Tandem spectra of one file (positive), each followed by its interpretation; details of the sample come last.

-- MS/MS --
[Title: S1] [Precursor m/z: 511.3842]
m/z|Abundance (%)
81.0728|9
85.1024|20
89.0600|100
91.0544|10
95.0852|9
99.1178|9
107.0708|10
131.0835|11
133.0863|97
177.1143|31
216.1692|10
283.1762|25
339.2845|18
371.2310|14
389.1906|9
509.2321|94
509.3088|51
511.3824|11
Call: Tentative composition C26H55O9+. A better scan would help confirm this. tR 3.9 min.

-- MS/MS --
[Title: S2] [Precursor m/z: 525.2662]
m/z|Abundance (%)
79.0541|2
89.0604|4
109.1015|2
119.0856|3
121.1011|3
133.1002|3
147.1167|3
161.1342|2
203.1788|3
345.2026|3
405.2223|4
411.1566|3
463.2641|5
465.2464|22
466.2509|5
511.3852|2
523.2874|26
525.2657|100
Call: Tentative composition C25H42NaO10+. A better scan would help confirm this. Estimated probability 0.78. tR 3.9 min.
Annotated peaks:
- 79.0541 = C6H7+
- 89.0604 = C4H9O2+
- 109.1015 = C8H13+
- 119.0856 = C9H11+
- 121.1011 = C9H13+
- 133.1002 = C10H13+
- 147.1167 = C11H15+
- 203.1788 = C15H23+
- 345.2026 = C19H30NaO4+
- 405.2223 = C21H34NaO6+
- 463.2641 = C24H40NaO7+ (CH2O3 lost)
- 465.2464 = C23H38NaO8+ (C2H4O2 lost)
- 525.2657 = C25H42NaO10+ precursor

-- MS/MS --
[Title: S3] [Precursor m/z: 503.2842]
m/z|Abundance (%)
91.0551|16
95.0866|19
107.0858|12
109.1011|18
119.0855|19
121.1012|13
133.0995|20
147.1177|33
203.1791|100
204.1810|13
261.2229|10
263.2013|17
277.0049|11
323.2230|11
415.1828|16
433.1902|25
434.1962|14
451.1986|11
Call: Tentative composition C25H43O10+. Another ion of the same compound would help confirm this. Estimated probability 0.68. tR 3.9 min.
Annotated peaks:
- 91.0551 = C7H7+
- 95.0866 = C7H11+
- 107.0858 = C8H11+
- 109.1011 = C8H13+
- 119.0855 = C9H11+
- 121.1012 = C9H13+
- 147.1177 = C11H15+
- 203.1791 = C15H23+
- 261.2229 = C18H29O+
- 263.2013 = C17H27O2+
- 323.2230 = C19H31O4+

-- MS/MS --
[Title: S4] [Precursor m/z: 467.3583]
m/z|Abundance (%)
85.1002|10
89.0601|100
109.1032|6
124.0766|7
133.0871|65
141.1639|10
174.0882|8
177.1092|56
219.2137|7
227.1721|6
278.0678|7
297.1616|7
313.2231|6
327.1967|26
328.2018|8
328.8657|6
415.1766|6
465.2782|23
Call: Tentative composition C24H51O8+. A better scan would help confirm this. tR 3.9 min.

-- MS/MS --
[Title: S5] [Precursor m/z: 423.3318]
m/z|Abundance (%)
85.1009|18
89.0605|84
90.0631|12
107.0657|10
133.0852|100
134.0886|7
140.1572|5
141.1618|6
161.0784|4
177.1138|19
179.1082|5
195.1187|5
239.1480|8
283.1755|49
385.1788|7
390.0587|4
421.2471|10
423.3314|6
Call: Tentative composition C22H47O7+. A better scan would help confirm this. Estimated probability 0.73. tR 3.9 min.
Candidates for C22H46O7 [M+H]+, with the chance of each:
- CCCCCCCCCCOCCOCCOCCOCCOCCOCCO (24%)
- OCCCCCCCCCCCCOCCOCCOCCOCCOCCO (4%)
- other (72%)
Annotated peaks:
- 85.1009 = C6H13+
- 89.0605 = C4H9O2+
- 133.0852 = C6H13O3+
- 239.1480 = C10H23O6+
- 283.1755 = C12H27O7+
- 423.3314 = C22H47O7+ precursor

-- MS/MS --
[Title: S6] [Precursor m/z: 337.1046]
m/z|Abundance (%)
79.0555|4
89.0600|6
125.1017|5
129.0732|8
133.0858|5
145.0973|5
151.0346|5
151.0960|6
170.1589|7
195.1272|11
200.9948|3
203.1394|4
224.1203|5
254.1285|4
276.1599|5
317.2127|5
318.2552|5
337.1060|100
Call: Tentative composition C18H18NaO5+. A better scan would help confirm this. tR 3.9 min.

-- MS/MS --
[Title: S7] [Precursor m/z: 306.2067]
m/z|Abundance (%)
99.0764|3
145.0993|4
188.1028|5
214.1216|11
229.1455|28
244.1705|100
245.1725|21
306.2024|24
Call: Likely formula C18H27NO3 ([M+H]+, ion C18H28NO3+). A better scan would help confirm this. Estimated probability 0.77. tR 4.0 min.
Candidates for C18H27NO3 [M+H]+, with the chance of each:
- Droxypropine, CCC(=O)C1(c2ccccc2)CCN(CCOCCO)CC1 (17%)
- other (83%)
Annotated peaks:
- 229.1455 = C15H19NO+•
- 244.1705 = C16H22NO+ (C2H6O2 lost)

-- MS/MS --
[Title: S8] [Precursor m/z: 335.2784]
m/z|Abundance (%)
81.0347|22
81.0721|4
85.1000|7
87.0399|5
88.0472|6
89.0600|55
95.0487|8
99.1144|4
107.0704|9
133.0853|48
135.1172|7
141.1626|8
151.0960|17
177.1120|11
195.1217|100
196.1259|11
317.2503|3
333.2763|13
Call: Tentatively 2-[2-[2-(2-decoxyethoxy)ethoxy]ethoxy]ethanol, CCCCCCCCCCOCCOCCOCCOCCO or a related isomer (C18H38O5, [M+H]+). Class: Organooxygen compounds. Estimated probability 0.53. tR 4.0 min.
Candidates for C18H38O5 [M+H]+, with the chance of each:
- 2-[2-[2-(2-decoxyethoxy)ethoxy]ethoxy]ethanol, CCCCCCCCCCOCCOCCOCCOCCO (53%)
- 2-[2-[2-[2-(3-methylnonoxy)ethoxy]ethoxy]ethoxy]ethanol, CCCCCCC(C)CCOCCOCCOCCOCCO (6%)
- 2-[2-[2-[2-(2-methylnonoxy)ethoxy]ethoxy]ethoxy]ethanol, CCCCCCCC(C)COCCOCCOCCOCCO (3%)
- other (38%)
Annotated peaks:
- 95.0487 = C6H7O+
- 107.0704 = C4H11O3+
- 135.1172 = C10H15+
- 151.0960 = C6H15O4+
- 195.1217 = C8H19O5+

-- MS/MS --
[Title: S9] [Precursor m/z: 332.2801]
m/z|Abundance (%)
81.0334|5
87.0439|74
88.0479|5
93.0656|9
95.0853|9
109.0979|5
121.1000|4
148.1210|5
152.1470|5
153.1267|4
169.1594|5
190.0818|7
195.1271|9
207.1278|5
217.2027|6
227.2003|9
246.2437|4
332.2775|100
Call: Tentative composition C18H38NO4+. A better scan would help confirm this. Estimated probability 0.89. tR 4.0 min.
Annotated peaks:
- 81.0334 = C5H5O+
- 87.0439 = C4H7O2+
- 95.0853 = C7H11+
- 153.1267 = C10H17O+
- 169.1594 = C11H21O+
- 227.2003 = C14H27O2+
- 246.2437 = C14H32NO2+ (C4H6O2 lost)
- 332.2775 = C18H38NO4+ precursor

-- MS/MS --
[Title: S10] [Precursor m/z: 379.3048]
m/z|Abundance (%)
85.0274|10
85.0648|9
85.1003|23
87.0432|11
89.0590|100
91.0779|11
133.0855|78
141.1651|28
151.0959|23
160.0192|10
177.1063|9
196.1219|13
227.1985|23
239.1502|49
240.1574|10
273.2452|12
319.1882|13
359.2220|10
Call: Likely formula C20H42O6 ([M+H]+, ion C20H43O6+). Class: Organooxygen compounds. Estimated probability 0.88. tR 4.0 min.
Candidates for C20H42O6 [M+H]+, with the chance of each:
- 2-[2-[2-[2-(2-decoxyethoxy)ethoxy]ethoxy]ethoxy]ethanol, CCCCCCCCCCOCCOCCOCCOCCOCCO (37%)
- CCCCCCCC(C)COCCOCCOCCOCCOCCO (9%)
- CCCCCCC(C)CCOCCOCCOCCOCCOCCO (7%)
- CC(C)CCCCCCCOCCOCCOCCOCCOCCO (4%)
- other (43%)
Annotated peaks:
- 85.0274 = C4H5O2+
- 85.0648 = C5H9O+
- 85.1003 = C6H13+
- 87.0432 = C4H7O2+
- 89.0590 = C4H9O2+
- 133.0855 = C6H13O3+
- 151.0959 = C6H15O4+
- 239.1502 = C10H23O6+

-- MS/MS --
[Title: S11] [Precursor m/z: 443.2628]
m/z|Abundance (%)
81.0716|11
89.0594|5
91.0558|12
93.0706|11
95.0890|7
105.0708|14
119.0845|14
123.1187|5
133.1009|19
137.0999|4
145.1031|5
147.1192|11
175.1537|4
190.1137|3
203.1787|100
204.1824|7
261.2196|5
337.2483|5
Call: Likely formula C23H38O8 ([M+H]+, ion C23H39O8+). A better scan would help confirm this. Estimated probability 0.87. tR 4.1 min.
Annotated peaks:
- 89.0594 = C4H9O2+
- 93.0706 = C7H9+
- 105.0708 = C8H9+
- 119.0845 = C9H11+
- 133.1009 = C10H13+
- 203.1787 = C15H23+
- 261.2196 = C18H29O+

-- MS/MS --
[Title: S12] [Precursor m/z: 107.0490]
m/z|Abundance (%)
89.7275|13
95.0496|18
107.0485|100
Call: Ion formula C7H7O+; adduct and structure open. A better scan would help confirm this. Estimated probability 0.92. tR 4.1 min.

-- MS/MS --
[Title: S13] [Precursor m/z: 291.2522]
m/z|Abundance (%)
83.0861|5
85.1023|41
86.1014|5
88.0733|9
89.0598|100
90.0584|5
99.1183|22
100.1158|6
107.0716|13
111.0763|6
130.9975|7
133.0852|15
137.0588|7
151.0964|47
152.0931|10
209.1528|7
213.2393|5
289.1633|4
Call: Likely formula C16H34O4 ([M+H]+, ion C16H35O4+). A better scan would help confirm this. Estimated probability 0.86. tR 4.1 min.
Candidates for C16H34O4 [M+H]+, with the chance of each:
- 2-[2-(2-decoxyethoxy)ethoxy]ethanol, CCCCCCCCCCOCCOCCOCCO (31%)
- other (69%)
Annotated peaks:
- 83.0861 = C6H11+
- 151.0964 = C6H15O4+

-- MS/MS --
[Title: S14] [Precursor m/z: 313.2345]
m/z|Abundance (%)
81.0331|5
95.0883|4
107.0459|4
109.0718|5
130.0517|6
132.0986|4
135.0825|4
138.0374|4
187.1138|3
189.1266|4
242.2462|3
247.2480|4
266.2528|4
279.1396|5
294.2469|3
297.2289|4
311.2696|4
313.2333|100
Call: Tentative composition C16H34NaO4+. Another ion of the same compound would help confirm this. tR 4.1 min.

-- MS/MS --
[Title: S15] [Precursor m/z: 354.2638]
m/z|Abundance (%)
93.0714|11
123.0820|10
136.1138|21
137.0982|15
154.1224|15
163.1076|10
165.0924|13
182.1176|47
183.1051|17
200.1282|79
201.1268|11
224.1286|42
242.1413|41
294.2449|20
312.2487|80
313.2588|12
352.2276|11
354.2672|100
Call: Not annotated. tR 4.2 min.

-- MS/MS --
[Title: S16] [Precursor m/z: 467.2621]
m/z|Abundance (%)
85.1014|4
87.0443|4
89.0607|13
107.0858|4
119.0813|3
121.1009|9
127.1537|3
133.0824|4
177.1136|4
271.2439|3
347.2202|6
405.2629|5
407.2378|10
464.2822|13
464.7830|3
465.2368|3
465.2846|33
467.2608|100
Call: Tentative composition C23H40NaO8+. A better scan would help confirm this. tR 4.3 min.

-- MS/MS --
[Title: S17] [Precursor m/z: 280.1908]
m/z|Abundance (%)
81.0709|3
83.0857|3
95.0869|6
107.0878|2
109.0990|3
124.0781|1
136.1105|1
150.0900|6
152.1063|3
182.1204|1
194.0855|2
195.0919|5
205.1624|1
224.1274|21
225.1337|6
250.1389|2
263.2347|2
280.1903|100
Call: Likely formula C16H25NO3 ([M+H]+, ion C16H26NO3+). tR 4.3 min.

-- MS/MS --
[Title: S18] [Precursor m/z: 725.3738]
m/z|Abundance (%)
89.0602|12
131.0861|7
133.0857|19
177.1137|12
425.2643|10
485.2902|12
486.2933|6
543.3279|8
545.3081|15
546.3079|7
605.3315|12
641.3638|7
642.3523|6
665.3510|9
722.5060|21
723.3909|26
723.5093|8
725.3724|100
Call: Tentative composition C35H58NaO14+. A better scan would help confirm this. Estimated probability 0.74. tR 4.3 min.
Annotated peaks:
- 89.0602 = C4H9O2+
- 131.0861 = C10H11+
- 133.0857 = C6H13O3+
- 425.2643 = C25H38NaO4+
- 485.2902 = C27H42NaO6+
- 545.3081 = C29H46NaO8+
- 665.3510 = C33H54NaO12+ (C2H4O2 lost)
- 725.3724 = C35H58NaO14+ precursor

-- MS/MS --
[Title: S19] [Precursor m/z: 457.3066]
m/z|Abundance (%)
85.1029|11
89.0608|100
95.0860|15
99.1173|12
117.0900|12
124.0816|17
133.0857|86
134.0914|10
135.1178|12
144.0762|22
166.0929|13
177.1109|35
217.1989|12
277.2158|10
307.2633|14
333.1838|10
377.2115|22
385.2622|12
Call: Fragments with one fitting formula: 144.0762 C5H10N3O2+, 135.1178 C10H15+, 99.1173 C7H15+, 95.0860 C7H11+. tR 4.4 min.

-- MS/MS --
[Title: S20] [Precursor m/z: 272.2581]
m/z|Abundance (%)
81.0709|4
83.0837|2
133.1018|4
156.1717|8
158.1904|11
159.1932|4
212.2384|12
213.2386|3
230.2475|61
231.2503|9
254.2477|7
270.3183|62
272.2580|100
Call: Likely formula C16H33NO2 ([M+H]+, ion C16H34NO2+). Estimated probability 0.73. tR 4.4 min.
Candidates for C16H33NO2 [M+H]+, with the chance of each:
- N-dodecyl-N-(2-hydroxyethyl)acetamide, CCCCCCCCCCCCN(CCO)C(C)=O (19%)
- other (81%)
Annotated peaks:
- 81.0709 = C6H9+
- 133.1018 = C10H13+
- 158.1904 = C10H24N+
- 212.2384 = C14H30N+ (C2H4O2 lost)
- 230.2475 = C14H32NO+ (C2H2O lost)
- 254.2477 = C16H32NO+ (H2O lost)
- 272.2580 = C16H34NO2+ precursor

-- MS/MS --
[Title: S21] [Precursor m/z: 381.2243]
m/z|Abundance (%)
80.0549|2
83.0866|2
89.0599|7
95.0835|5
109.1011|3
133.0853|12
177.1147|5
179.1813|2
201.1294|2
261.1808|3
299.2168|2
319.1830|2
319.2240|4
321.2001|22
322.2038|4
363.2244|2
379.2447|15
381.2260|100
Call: Tentative composition C19H34NaO6+. A better scan would help confirm this. tR 4.4 min.

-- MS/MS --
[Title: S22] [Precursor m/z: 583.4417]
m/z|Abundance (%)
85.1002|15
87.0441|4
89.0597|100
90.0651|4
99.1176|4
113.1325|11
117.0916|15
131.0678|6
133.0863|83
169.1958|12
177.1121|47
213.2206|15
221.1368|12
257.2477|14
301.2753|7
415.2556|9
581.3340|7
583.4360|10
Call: Tentatively Polidocanol, CCCCCCCCCCCCOCCOCCOCCOCCOCCOCCOCCOCCOCCO or a related isomer (C30H62O10, [M+H]+). Class: Organooxygen compounds. Estimated probability 0.58. tR 4.5 min.
Candidates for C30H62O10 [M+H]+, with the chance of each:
- Polidocanol, CCCCCCCCCCCCOCCOCCOCCOCCOCCOCCOCCOCCOCCO (58%)
- other (42%)
Annotated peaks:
- 85.1002 = C6H13+
- 89.0597 = C4H9O2+
- 99.1176 = C7H15+
- 113.1325 = C8H17+
- 117.0916 = C6H13O2+
- 133.0863 = C6H13O3+
- 169.1958 = C12H25+
- 177.1121 = C8H17O4+
- 213.2206 = C14H29O+
- 257.2477 = C16H33O2+
- 301.2753 = C18H37O3+
- 415.2556 = C18H39O10+
- 583.4360 = C30H63O10+ precursor

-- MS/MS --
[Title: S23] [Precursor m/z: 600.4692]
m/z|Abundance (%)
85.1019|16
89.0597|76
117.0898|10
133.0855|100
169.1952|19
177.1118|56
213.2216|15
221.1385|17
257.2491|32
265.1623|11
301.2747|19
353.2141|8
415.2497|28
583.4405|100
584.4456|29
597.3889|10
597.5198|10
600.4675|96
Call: Tentatively Polidocanol, CCCCCCCCCCCCOCCOCCOCCOCCOCCOCCOCCOCCOCCO or a related isomer (C30H62O10, [M+NH4]+). Class: Organooxygen compounds. Estimated probability 0.57. tR 4.5 min.
Candidates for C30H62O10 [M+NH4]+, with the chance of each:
- Polidocanol, CCCCCCCCCCCCOCCOCCOCCOCCOCCOCCOCCOCCOCCO (57%)
- other (43%)
Annotated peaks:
- 85.1019 = C6H13+
- 89.0597 = C4H9O2+
- 133.0855 = C6H13O3+
- 169.1952 = C12H25+
- 177.1118 = C8H17O4+
- 213.2216 = C14H29O+
- 221.1385 = C10H21O5+
- 257.2491 = C16H33O2+
- 301.2747 = C18H37O3+
- 583.4405 = C30H63O10+ (NH3 lost)
- 600.4675 = C30H66NO10+ precursor

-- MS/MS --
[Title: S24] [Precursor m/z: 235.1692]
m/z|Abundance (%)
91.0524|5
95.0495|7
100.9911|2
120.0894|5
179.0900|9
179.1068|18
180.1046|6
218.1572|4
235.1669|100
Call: Mass differences fit C4H8 to 179.1068. Fragments with one fitting formula: 95.0495 C6H7O+. tR 4.6 min.

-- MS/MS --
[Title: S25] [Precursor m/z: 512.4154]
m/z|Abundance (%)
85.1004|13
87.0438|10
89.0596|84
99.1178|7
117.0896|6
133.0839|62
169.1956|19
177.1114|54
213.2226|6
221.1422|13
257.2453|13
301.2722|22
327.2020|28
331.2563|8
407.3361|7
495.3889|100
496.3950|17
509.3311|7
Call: Tentatively Dodecylheptaglycol, CCCCCCCCCCCCOCCOCCOCCOCCOCCOCCOCCO or a related isomer (C26H54O8, [M+NH4]+). Class: Organooxygen compounds. Estimated probability 0.67. tR 4.6 min.
Candidates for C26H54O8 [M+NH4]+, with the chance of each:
- Dodecylheptaglycol, CCCCCCCCCCCCOCCOCCOCCOCCOCCOCCOCCO (67%)
- other (33%)
Annotated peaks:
- 85.1004 = C6H13+
- 87.0438 = C4H7O2+
- 89.0596 = C4H9O2+
- 99.1178 = C7H15+
- 169.1956 = C12H25+
- 177.1114 = C8H17O4+
- 213.2226 = C14H29O+
- 221.1422 = C13H19NO2+•
- 327.2020 = C14H31O8+
- 407.3361 = C22H47O6+
- 495.3889 = C26H55O8+ (NH3 lost)

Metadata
Species: Homo sapiens
Acquired on: maXis
This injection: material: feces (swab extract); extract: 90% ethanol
Study: AMG 500 09202016
Keywords: Fecal, American Gut, Vegetarian, Carnivore
MassIVE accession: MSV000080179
